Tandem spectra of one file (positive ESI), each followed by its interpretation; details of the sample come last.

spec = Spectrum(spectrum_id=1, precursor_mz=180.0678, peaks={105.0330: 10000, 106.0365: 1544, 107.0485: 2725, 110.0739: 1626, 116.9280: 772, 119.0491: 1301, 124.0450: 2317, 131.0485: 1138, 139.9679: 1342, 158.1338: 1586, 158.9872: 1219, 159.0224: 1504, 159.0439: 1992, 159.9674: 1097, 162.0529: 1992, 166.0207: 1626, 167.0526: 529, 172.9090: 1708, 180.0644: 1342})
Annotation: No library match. No formula scored well. Retention 1.8 min.

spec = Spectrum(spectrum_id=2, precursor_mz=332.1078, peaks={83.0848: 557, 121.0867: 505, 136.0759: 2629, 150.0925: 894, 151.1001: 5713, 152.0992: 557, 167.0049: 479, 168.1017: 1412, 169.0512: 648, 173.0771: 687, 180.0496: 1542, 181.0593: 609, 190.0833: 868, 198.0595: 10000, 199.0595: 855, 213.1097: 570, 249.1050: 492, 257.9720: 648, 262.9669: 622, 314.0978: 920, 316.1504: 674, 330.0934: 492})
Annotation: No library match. No formula scored well. By mass alone: 136.0759 C8H10NO+. Retention 2.1 min.

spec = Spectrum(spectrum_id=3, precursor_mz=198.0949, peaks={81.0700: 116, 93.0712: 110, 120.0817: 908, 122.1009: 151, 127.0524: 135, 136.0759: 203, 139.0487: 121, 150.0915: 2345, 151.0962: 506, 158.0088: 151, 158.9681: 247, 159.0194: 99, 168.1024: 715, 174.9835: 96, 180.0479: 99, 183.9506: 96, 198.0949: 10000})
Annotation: Ion formula probably C10H16NOS+. Retention 2.1 min.

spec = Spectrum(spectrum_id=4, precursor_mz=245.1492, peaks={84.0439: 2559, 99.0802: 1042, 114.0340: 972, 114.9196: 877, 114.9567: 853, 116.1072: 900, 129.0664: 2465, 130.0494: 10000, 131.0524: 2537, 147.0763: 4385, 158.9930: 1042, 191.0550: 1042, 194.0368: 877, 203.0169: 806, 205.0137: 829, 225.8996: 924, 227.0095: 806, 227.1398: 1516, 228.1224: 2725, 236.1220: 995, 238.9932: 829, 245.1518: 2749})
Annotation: [M+H]+ of C11H20N2O4; probably hexanoylglutamine, CCCCCC(=O)NC(CCC(N)=O)C(=O)O or a near isomer. Likely class: Carboxylic acids and derivatives. Retention 2.2 min.
Candidates for C11H20N2O4 [M+H]+, with the chance of each: hexanoylglutamine, CCCCCC(=O)NC(CCC(N)=O)C(=O)O, p=0.32; isocaproylglutamine, CC(C)CCC(=O)NC(CCC(N)=O)C(=O)O, p=0.07; something else, p=0.61

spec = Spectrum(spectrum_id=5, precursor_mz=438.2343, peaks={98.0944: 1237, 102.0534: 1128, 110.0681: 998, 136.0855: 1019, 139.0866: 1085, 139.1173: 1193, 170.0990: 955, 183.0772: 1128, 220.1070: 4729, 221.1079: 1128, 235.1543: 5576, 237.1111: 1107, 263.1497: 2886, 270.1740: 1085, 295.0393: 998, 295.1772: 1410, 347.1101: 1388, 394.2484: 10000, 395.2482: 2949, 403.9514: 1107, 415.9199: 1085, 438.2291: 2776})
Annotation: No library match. No formula scored well. Mass differences fit C8H13NO5 to 235.1543. By mass alone: 139.0866 C7H11N2O+. Retention 2.3 min.

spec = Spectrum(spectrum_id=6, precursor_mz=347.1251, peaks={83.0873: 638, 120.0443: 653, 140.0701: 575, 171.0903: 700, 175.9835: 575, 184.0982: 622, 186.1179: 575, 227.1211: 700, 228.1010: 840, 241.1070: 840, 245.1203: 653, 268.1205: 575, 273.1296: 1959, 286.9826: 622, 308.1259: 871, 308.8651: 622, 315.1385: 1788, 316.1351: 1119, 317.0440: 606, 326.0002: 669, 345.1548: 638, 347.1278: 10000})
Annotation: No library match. No formula scored well. By mass alone: 140.0701 C7H10NO2+. Retention 2.3 min.

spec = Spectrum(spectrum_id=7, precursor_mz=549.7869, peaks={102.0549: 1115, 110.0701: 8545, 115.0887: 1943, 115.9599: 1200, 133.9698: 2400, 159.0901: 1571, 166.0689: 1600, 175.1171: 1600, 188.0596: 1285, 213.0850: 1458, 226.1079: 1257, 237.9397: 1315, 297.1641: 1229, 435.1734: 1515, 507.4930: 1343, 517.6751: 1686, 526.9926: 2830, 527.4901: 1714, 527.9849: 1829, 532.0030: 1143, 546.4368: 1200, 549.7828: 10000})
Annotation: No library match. No formula scored well. By mass alone: 102.0549 C4H8NO2+. Retention 2.3 min.

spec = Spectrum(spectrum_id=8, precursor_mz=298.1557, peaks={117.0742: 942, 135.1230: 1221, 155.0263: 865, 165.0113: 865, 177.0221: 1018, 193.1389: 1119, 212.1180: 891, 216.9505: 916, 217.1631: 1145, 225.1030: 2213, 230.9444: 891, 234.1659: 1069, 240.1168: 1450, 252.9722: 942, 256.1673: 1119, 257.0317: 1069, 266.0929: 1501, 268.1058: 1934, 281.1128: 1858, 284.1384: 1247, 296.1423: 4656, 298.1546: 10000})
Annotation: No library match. No formula scored well. Retention 2.7 min.

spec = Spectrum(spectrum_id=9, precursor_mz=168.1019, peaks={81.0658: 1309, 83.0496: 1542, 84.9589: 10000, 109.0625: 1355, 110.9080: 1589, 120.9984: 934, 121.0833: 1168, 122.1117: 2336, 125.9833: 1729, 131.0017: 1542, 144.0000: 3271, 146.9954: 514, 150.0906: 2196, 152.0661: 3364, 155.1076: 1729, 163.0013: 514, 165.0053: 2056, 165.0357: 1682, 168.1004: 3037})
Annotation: Likely formula C9H13NO2 ([M+H]+, ion C9H14NO2+). Much of the strong signal is not assigned to this ion. Retention 2.9 min.

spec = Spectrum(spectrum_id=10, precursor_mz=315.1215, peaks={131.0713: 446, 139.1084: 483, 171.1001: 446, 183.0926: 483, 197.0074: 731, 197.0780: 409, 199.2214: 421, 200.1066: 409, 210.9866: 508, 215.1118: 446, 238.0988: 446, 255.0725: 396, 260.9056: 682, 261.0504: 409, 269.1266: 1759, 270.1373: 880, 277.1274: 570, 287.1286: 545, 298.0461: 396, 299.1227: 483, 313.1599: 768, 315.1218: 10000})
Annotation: Ion formula probably C16H20NaO5+. Another ion of the same compound would help confirm this. Retention 4.0 min.

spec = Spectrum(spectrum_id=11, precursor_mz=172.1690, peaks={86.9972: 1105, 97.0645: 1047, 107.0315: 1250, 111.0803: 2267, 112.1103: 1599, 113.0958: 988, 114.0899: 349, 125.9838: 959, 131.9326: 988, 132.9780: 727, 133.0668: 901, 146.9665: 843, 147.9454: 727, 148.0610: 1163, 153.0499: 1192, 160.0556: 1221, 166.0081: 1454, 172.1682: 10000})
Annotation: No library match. No formula scored well. Mass differences fit C3H9N to 113.0958. By mass alone: 113.0958 C7H13O+. Retention 4.1 min.

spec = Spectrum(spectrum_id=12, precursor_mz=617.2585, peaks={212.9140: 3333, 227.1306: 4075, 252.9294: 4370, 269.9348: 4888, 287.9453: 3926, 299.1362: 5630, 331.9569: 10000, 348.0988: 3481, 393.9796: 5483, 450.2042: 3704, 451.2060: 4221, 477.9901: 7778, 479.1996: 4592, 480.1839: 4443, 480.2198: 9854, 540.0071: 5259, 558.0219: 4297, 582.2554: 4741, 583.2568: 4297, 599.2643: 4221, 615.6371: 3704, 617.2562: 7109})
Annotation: Ion formula probably C33H37N4O8+. This scan alone may not settle the call. Retention 4.1 min.

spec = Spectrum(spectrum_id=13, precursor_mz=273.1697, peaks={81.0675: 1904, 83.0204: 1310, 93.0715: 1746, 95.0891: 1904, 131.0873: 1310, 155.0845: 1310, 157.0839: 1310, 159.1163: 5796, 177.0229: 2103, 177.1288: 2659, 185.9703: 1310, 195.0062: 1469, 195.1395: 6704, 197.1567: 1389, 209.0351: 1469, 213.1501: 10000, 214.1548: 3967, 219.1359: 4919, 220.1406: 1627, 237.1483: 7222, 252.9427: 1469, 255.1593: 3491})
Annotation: Ion formula probably C14H25O5+. The call may need more than this one scan. Retention 4.3 min.

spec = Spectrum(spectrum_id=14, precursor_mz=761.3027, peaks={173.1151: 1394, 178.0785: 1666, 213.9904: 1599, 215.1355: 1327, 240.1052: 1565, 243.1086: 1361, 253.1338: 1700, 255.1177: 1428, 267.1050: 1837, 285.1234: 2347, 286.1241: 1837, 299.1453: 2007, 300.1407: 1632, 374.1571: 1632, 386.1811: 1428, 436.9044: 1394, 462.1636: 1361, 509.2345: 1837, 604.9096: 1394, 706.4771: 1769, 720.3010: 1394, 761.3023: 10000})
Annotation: Ion formula probably C39H45N4O12+. Retention 4.3 min.
Candidates for C39H44N4O12 [M+H]+, with the chance of each: Bilirubin glucuronide, C=CC1=C(C)C(=Cc2[nH]c(Cc3[nH]c(C=C4NC(=O)C(C)=C4C=C)c(C)c3CCC(=O)O)c(CCC(=O)OC3OC(C(=O)O)C(O)C(O)C3O)c2C)NC1=O, p=0.05; mono(glucosyluronic acid)bilirubin, C=CC1=C(C)C(=Cc2[nH]c(Cc3[nH]c(C=C4NC(=O)C(C)=C4C=C)c(C)c3CCC(=O)OC3OC(C(=O)O)C(O)C(O)C3O)c(CCC(=O)O)c2C)NC1=O, p=0.04; C=CC1=C(C)C(=CC2=NC(Cc3[nH]c(C=C4NC(=O)C(C)=C4C=C)c(C)c3CCC(=O)OC3OC(C(=O)O)C(O)C(O)C3O)C(CCC(=O)O)=C2C)NC1=O, p=0.04; something else, p=0.87

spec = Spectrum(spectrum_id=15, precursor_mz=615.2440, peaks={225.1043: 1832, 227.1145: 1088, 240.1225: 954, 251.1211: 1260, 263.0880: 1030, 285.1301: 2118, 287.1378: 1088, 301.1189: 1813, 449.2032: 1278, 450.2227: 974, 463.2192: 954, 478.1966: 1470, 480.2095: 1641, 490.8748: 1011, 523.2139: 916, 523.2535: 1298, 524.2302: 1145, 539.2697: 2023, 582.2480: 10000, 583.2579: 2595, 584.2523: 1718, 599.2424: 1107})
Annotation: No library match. No formula scored well. Retention 4.5 min.

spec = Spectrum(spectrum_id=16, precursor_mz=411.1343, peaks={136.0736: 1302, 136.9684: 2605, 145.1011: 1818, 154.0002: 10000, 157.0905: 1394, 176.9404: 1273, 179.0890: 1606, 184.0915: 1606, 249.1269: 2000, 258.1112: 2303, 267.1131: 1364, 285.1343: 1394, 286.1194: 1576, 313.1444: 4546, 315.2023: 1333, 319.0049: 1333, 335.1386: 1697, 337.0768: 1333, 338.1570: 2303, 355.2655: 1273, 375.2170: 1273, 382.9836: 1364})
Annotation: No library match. No formula scored well. By mass alone: 145.1011 C11H13+. Retention 4.6 min.

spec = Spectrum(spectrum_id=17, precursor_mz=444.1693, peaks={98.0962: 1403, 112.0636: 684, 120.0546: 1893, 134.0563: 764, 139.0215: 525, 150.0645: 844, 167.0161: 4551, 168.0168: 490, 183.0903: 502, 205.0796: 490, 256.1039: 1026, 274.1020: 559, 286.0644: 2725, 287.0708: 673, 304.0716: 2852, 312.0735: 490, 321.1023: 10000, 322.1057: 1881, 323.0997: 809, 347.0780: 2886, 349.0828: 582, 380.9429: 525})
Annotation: Likely formula C21H25N5O4S ([M+H]+, ion C21H26N5O4S+). This scan alone may not settle the call. Retention 4.6 min.
Candidates, with the chance of each: Cc1cnc(C(=O)NCCc2ccc(S(=O)(=O)NC(=O)NC3CC=CCC3)cc2)cn1 as [M+H]+ (in silico), p=0.07; 4-trans-Hydroxyglipizide, Cc1cnc(C(=O)NCCc2ccc(S(=O)(=O)NC(=O)NC3CCC(O)CC3)cc2)cn1 as [M+H-H2O]+, p=0.05; Cc1cnc(C(=O)NCCc2ccc(S(=O)(=O)NC(=O)NC3C=CCCC3)cc2)cn1 as [M+H]+ (in silico), p=0.03; something else, p=0.85

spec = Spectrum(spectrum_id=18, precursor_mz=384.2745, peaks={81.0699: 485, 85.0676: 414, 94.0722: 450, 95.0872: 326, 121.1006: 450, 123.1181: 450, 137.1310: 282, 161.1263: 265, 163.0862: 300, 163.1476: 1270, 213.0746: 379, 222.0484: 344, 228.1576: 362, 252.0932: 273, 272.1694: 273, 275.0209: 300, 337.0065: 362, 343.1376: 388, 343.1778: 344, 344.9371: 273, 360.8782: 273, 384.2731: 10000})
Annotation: Ion formula probably C21H38NO5+. Retention 5.1 min.

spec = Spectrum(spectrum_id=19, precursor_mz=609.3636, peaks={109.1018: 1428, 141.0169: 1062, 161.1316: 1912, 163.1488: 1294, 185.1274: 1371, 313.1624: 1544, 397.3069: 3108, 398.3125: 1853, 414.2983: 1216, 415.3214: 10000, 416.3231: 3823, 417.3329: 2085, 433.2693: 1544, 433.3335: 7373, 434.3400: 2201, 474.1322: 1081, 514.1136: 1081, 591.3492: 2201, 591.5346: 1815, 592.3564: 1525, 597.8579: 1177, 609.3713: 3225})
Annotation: Ion formula probably C33H53O10+. Another ion of the same compound would help confirm this. Retention 5.2 min.

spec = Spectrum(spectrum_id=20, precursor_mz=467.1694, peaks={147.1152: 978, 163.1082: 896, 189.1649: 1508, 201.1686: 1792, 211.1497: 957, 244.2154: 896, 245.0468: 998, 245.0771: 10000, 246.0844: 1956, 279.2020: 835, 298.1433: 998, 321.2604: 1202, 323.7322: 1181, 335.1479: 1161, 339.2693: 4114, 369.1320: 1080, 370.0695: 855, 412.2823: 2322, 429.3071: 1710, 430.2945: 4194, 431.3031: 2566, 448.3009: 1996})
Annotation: Ion formula probably C24H28NaO8+. This scan alone may not settle the call. Much of the strong signal is not assigned to this ion. Retention 5.3 min.

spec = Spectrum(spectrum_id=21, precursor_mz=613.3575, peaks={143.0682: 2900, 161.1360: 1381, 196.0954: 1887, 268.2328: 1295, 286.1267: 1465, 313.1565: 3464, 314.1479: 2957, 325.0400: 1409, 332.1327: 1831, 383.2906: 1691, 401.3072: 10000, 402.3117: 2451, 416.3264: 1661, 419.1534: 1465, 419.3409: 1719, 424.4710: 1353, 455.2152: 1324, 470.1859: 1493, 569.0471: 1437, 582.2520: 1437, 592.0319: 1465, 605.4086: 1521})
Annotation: Ion formula probably C33H49N4O7+. This scan alone may not settle the call. Retention 5.3 min.

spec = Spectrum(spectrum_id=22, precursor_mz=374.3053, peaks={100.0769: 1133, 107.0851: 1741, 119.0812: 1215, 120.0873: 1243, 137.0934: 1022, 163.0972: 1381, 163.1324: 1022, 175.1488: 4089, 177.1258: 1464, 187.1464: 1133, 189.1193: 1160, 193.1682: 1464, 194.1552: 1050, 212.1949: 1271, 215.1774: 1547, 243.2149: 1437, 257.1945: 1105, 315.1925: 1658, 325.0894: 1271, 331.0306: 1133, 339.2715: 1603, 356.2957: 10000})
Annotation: The ion is C24H40NO2+. Retention 5.6 min.

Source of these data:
Species: Homo sapiens
Mass spectrometer: maXis 4G
Preparation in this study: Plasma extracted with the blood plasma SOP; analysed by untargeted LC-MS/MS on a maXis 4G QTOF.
Clinical group: liver cirrhosis
Material: blood plasma
Project: Nobel twin study blood plasma
